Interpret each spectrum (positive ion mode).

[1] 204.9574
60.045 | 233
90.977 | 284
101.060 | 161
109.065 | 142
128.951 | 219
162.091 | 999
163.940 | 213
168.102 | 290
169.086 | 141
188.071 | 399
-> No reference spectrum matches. Formula: undetermined. Eluted at 14 s.

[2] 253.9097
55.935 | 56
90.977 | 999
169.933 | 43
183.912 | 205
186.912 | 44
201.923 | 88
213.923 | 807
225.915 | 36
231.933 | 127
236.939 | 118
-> Reads as inorganic or metal-containing ion. Eluted at 13 s.

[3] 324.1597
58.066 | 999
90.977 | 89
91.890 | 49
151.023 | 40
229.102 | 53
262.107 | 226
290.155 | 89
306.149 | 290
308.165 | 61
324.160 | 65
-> Ion C20H22NO3+, likely [M+H]+ of C20H21NO3; structure open. Eluted at 163 s.
Fragment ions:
324.160 = C20H22NO3+ precursor
306.149 = C20H20NO2+
229.102 = C18H13+
58.066 = C3H8N+

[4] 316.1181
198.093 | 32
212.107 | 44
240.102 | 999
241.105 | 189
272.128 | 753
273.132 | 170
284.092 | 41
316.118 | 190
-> Tentative composition C17H18NO5+. Eluted at 133 s.
Fragment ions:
316.118 = C17H18NO5+ precursor
284.092 = C16H14NO4+
272.128 = C16H18NO3+
240.102 = C15H14NO2+
212.107 = C14H14NO+

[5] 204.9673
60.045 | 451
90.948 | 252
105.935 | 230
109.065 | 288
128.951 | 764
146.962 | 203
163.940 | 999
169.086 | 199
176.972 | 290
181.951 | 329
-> Reads as inorganic or metal-containing ion. Eluted at 83 s.

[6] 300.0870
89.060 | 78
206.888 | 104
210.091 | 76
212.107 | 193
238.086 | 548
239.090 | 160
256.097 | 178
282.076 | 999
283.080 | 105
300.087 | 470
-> Ion C16H14NO5+, likely [M+H]+ of C16H13NO5; structure open. Eluted at 59 s.
Fragment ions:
300.087 = C16H14NO5+ precursor
282.076 = C16H12NO4+
256.097 = C15H14NO3+
238.086 = C15H12NO2+
212.107 = C14H14NO+
210.091 = C14H12NO+

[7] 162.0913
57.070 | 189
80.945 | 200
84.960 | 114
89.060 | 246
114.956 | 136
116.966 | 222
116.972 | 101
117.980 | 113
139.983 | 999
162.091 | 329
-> The ion is C10H12NO+. This ion alone may not settle the call. Some main peaks are unassigned, so the spectrum may be mixed. Eluted at 160 s.

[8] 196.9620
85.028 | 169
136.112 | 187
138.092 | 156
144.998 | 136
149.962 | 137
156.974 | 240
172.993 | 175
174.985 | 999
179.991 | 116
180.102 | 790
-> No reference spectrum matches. Formula: undetermined. Eluted at 14 s.

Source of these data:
Acquired on: Q Exactive
Study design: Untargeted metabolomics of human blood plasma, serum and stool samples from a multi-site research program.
Sample: run type: standard
Dataset: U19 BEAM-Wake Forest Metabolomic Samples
